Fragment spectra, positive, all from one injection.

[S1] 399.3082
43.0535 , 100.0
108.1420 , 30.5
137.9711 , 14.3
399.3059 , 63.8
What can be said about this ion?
Ion C21H44NaO5+, likely [M+Na]+ of C21H44O5; structure open. This ion alone may not settle the call. tR 4.2 min.
Peak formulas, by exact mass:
43.0535 C3H7+
399.3059 precursor

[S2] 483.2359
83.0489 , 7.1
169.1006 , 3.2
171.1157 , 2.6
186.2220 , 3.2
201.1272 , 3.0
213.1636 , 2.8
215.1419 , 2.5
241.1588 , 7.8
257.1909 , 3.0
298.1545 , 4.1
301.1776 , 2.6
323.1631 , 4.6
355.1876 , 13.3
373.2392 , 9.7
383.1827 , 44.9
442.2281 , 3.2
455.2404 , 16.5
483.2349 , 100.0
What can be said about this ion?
Mass differences fit CO to 455.2404. Low-mass fragments fit 171.1157 C13H15+, 169.1006 C13H13+. No formula scored well. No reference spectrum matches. tR 4.2 min.

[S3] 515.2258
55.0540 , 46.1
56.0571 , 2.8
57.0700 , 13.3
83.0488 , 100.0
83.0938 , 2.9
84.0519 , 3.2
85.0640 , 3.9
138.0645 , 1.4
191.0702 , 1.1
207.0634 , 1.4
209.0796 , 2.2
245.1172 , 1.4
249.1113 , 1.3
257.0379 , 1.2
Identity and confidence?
Ion C26H36NaO9+, likely [M+Na]+ of C26H36O9; structure open. A better scan would help confirm this. tR 4.2 min.
Candidates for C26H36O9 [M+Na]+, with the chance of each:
10% CC=C(C)C(=O)OC(c1cc(OC)c2c(c1)OCO2)C(C)OC(=O)C(C)C(C)OC(=O)CC(C)C (in silico)
90% none of these
Peak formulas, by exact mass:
55.0540 C4H7+
57.0700 C4H9+
83.0488 C5H7O+

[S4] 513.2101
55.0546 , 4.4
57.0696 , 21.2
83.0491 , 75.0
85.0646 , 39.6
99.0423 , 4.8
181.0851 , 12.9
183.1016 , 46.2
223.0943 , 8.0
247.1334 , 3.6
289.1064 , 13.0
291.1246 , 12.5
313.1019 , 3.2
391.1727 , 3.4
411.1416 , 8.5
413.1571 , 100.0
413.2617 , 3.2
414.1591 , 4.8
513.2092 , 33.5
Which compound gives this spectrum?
Best ion formula, uncertain: C26H34NaO9+. A better scan would help confirm this. tR 4.2 min.
Peak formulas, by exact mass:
55.0546 C4H7+
57.0696 C4H9+
83.0491 C5H7O+
85.0646 C5H9O+
99.0423 C3H8NaO2+
181.0851 C10H13O3+
183.1016 C10H15O3+
223.0943 C10H16NaO4+
289.1064 C16H17O5+
513.2092 precursor

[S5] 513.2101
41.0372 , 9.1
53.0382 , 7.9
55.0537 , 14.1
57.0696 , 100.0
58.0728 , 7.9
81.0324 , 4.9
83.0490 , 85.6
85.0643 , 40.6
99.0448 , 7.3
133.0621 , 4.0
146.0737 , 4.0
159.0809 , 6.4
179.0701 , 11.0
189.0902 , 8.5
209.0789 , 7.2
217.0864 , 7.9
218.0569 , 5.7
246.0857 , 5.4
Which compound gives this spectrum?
Ion C26H34NaO9+, likely [M+Na]+ of C26H34O9; structure open. tR 4.2 min.
Peak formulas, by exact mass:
53.0382 C4H5+
55.0537 C4H7+
57.0696 C4H9+
81.0324 C5H5O+
83.0490 C5H7O+
85.0643 C5H9O+
99.0448 C5H7O2+
159.0809 C11H11O+
179.0701 C10H11O3+
189.0902 C12H13O2+
209.0789 C9H14NaO4+
217.0864 C13H13O3+

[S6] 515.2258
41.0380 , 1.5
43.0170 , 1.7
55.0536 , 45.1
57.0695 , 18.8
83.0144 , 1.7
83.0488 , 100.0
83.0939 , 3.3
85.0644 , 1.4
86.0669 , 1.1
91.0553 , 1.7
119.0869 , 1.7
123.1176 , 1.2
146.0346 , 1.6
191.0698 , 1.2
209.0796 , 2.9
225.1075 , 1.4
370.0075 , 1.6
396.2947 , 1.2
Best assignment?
Ion C26H36NaO9+, likely [M+Na]+ of C26H36O9; structure open. A better scan would help confirm this. tR 4.2 min.
Candidates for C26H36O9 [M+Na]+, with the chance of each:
10% CC=C(C)C(=O)OC(c1cc(OC)c2c(c1)OCO2)C(C)OC(=O)C(C)C(C)OC(=O)CC(C)C (in silico)
90% none of these
Peak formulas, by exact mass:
55.0536 C4H7+
57.0695 C4H9+
83.0488 C5H7O+

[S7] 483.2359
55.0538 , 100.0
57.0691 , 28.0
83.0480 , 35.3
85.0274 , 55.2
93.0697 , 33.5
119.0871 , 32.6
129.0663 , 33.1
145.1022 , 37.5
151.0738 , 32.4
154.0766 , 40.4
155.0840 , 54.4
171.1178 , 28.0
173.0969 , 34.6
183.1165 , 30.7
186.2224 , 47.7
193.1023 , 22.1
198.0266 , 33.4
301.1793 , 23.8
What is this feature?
Ion C26H36NaO7+, likely [M+Na]+ of C26H36O7; structure open. This ion alone may not settle the call. tR 4.2 min.
Peak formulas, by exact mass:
55.0538 C4H7+
57.0691 C4H9+
83.0480 C5H7O+
85.0274 C4H5O2+
93.0697 C7H9+
154.0766 C12H10+•
183.1165 C14H15+
301.1793 C19H25O3+

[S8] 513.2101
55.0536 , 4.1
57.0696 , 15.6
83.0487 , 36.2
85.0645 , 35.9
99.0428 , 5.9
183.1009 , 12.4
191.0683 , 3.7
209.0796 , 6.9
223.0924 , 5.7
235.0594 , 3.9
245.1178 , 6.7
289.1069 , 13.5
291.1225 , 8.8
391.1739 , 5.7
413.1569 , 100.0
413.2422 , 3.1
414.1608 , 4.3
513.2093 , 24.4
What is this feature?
Best ion formula, uncertain: C26H34NaO9+. A better scan would help confirm this. tR 4.2 min.
Peak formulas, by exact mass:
55.0536 C4H7+
57.0696 C4H9+
83.0487 C5H7O+
85.0645 C5H9O+
183.1009 C10H15O3+
209.0796 C11H13O4+
223.0924 C10H16NaO4+
245.1178 C15H17O3+
289.1069 C16H17O5+
291.1225 C16H19O5+
513.2093 precursor

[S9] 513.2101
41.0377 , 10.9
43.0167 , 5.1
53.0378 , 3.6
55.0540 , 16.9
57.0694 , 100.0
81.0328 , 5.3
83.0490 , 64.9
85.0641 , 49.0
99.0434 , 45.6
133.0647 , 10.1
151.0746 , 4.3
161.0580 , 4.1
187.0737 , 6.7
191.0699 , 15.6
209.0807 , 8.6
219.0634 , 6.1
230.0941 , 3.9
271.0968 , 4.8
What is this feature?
Ion C26H34NaO9+, likely [M+Na]+ of C26H34O9; structure open. tR 4.2 min.
Peak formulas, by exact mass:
41.0377 C3H5+
55.0540 C4H7+
57.0694 C4H9+
81.0328 C5H5O+
83.0490 C5H7O+
85.0641 C5H9O+
99.0434 C5H7O2+
133.0647 C9H9O+
151.0746 C9H11O2+
191.0699 C11H11O3+
209.0807 C11H13O4+
219.0634 C10H12NaO4+
271.0968 C16H15O4+

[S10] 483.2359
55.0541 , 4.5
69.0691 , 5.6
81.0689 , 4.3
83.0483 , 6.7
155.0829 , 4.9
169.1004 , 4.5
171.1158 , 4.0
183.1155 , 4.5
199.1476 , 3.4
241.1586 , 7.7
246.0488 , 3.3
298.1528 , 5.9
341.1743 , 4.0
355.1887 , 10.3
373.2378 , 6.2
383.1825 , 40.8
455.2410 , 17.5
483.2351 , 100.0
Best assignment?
Ion C26H36NaO7+, likely [M+Na]+ of C26H36O7; structure open. A better scan would help confirm this. tR 4.3 min.
Peak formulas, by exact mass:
55.0541 C4H7+
69.0691 C5H9+
81.0689 C6H9+
83.0483 C5H7O+
169.1004 C13H13+
171.1158 C13H15+
183.1155 C14H15+
199.1476 C15H19+
241.1586 C17H21O+
298.1528 C17H23NaO3+•
341.1743 C21H25O4+
373.2378 C23H33O4+
455.2410 C25H36NaO6+
483.2351 precursor

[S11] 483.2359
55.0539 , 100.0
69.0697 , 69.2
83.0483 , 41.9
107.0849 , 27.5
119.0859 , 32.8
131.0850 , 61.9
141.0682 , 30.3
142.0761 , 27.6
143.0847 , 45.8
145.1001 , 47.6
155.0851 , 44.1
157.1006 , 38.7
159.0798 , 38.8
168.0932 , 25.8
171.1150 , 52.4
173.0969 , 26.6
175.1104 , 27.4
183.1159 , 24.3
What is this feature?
Ion C26H36NaO7+, likely [M+Na]+ of C26H36O7; structure open. This ion alone may not settle the call. tR 4.3 min.
Peak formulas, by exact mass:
55.0539 C4H7+
69.0697 C5H9+
83.0483 C5H7O+
107.0849 C8H11+
119.0859 C9H11+
131.0850 C10H11+
143.0847 C11H11+
145.1001 C11H13+
155.0851 C12H11+
157.1006 C12H13+
159.0798 C11H11O+
168.0932 C13H12+•
175.1104 C12H15O+
183.1159 C14H15+

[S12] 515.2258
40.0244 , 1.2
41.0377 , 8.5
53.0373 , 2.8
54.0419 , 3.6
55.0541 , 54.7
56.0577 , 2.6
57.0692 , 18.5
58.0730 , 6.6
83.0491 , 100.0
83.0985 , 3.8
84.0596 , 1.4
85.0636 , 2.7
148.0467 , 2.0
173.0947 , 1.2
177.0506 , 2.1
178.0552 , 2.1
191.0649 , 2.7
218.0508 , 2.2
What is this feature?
Ion C26H36NaO9+, likely [M+Na]+ of C26H36O9; structure open. A better scan would help confirm this. tR 4.3 min.
Candidates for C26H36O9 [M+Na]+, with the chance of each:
10% CC=C(C)C(=O)OC(c1cc(OC)c2c(c1)OCO2)C(C)OC(=O)C(C)C(C)OC(=O)CC(C)C (in silico)
90% none of these
Peak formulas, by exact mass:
41.0377 C3H5+
55.0541 C4H7+
57.0692 C4H9+
83.0491 C5H7O+

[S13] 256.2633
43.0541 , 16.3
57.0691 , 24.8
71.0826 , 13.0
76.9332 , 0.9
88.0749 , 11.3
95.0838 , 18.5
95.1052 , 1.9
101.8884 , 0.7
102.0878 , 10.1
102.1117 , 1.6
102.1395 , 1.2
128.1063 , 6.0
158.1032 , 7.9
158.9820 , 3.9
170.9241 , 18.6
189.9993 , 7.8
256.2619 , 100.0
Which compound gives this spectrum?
Ion C16H34NO+, likely [M+H]+ of C16H33NO; structure open. tR 4.3 min.

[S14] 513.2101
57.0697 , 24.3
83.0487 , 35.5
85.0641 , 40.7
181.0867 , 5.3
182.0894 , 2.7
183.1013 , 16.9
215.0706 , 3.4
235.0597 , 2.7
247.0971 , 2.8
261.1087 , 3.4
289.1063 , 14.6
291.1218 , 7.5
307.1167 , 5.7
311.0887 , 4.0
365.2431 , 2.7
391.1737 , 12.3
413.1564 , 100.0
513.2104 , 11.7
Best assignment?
Best ion formula, uncertain: C26H34NaO9+. A better scan would help confirm this. tR 4.3 min.
Peak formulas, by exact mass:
57.0697 C4H9+
83.0487 C5H7O+
85.0641 C5H9O+
183.1013 C10H15O3+
289.1063 C16H17O5+
291.1218 C16H19O5+
307.1167 C16H19O6+
513.2104 precursor

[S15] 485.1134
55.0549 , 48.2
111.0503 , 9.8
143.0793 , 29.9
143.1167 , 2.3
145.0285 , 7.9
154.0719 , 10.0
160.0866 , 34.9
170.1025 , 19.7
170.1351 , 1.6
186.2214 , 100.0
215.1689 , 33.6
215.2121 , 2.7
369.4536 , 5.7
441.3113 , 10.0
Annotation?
Low-mass fragments fit 170.1025 C6H12N5O+, 55.0549 C4H7+. No formula scored well. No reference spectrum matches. tR 4.3 min.

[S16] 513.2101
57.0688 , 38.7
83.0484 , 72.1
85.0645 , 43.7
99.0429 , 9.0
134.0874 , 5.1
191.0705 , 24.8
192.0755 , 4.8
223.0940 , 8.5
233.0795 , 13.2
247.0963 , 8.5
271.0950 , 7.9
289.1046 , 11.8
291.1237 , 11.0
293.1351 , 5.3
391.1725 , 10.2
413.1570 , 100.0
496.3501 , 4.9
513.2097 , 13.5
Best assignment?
Best ion formula, uncertain: C26H34NaO9+. A better scan would help confirm this. tR 4.4 min.
Peak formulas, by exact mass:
57.0688 C4H9+
83.0484 C5H7O+
85.0645 C5H9O+
99.0429 C5H7O2+
191.0705 C11H11O3+
223.0940 C10H16NaO4+
233.0795 C13H13O4+
247.0963 C14H15O4+
289.1046 C14H18NaO5+
291.1237 C16H19O5+
293.1351 C14H22NaO5+
513.2097 precursor

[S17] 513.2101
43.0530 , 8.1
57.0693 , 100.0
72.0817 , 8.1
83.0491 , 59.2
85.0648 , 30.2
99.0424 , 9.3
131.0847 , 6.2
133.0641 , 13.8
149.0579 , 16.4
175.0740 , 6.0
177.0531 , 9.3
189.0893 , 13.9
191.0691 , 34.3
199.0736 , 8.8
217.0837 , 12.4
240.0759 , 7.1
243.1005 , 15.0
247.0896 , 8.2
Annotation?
Best ion formula, uncertain: C26H34NaO9+. tR 4.4 min.
Peak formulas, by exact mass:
57.0693 C4H9+
83.0491 C5H7O+
85.0648 C5H9O+
99.0424 C3H8NaO2+
131.0847 C10H11+
133.0641 C9H9O+
149.0579 C7H10NaO2+
175.0740 C11H11O2+
191.0691 C11H11O3+
217.0837 C11H14NaO3+
243.1005 C15H15O3+

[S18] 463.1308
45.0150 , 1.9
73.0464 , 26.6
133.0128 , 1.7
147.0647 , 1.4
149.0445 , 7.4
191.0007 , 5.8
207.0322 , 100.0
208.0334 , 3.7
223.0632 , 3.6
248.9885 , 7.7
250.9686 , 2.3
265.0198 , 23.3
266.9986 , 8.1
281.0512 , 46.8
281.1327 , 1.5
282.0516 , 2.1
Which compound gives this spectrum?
Likely siloxane background ion. tR 4.4 min.

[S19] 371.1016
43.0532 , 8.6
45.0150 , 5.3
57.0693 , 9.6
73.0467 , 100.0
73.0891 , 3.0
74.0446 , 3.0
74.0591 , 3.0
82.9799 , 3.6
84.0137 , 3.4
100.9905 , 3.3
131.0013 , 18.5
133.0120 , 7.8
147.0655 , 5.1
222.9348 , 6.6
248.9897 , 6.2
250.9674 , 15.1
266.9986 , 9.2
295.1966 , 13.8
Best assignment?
Likely metal adduct ion. tR 4.4 min.

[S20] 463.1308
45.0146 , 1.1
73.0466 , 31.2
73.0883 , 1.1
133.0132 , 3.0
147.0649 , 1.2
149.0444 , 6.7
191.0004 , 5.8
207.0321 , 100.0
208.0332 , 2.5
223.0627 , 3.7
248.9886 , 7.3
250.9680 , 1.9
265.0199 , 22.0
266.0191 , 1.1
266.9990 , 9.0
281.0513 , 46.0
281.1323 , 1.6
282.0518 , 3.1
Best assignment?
Likely siloxane background ion. tR 4.4 min.

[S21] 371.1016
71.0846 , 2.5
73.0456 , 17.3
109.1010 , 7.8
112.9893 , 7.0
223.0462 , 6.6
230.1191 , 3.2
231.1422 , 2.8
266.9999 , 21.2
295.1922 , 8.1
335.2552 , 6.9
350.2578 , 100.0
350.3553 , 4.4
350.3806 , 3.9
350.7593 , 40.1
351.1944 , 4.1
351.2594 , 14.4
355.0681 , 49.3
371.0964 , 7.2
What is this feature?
Likely siloxane background ion. tR 4.4 min.

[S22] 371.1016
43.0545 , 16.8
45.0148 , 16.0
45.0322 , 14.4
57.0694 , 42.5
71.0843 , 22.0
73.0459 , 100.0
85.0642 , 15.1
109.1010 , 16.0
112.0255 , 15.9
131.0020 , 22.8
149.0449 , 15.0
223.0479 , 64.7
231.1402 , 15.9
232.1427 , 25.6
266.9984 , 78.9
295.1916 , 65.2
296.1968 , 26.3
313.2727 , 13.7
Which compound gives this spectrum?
Likely siloxane background ion. A better scan would help confirm this. tR 4.4 min.

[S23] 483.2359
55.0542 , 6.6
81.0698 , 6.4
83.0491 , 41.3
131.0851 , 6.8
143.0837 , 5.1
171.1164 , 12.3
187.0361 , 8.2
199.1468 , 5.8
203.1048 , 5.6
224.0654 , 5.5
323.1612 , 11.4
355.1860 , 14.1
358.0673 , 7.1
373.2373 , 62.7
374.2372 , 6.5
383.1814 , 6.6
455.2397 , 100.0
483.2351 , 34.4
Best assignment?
Ion C26H36NaO7+, likely [M+Na]+ of C26H36O7; structure open. tR 4.5 min.
Peak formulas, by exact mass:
55.0542 C4H7+
81.0698 C6H9+
83.0491 C5H7O+
131.0851 C10H11+
171.1164 C13H15+
187.0361 C9H8NaO3+
199.1468 C15H19+
203.1048 C11H16NaO2+
323.1612 C19H24NaO3+
355.1860 C20H28NaO4+
373.2373 C23H33O4+
383.1814 C21H28NaO5+
455.2397 C25H36NaO6+
483.2351 precursor

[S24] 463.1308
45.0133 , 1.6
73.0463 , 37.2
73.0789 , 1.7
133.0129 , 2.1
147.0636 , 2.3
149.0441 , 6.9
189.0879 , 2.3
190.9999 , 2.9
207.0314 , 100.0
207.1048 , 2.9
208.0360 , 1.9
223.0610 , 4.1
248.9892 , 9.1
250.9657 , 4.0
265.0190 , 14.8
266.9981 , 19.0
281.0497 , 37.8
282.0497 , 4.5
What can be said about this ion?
Likely siloxane background ion. tR 4.5 min.

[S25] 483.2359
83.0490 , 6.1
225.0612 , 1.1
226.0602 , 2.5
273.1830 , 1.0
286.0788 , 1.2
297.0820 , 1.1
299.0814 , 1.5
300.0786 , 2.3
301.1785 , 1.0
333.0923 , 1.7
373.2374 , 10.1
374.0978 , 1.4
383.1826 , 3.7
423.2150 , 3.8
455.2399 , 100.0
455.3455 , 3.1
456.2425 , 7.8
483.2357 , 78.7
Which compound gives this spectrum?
Ion C26H36NaO7+, likely [M+Na]+ of C26H36O7; structure open. tR 4.5 min.
Peak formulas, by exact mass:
83.0490 C5H7O+
373.2374 C23H33O4+
455.2399 C25H36NaO6+
483.2357 precursor

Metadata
Organism or sample type: Thapsia garganica
Preparation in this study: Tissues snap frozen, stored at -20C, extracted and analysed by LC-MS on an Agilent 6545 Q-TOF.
Title: Thapsia Chemical Defense
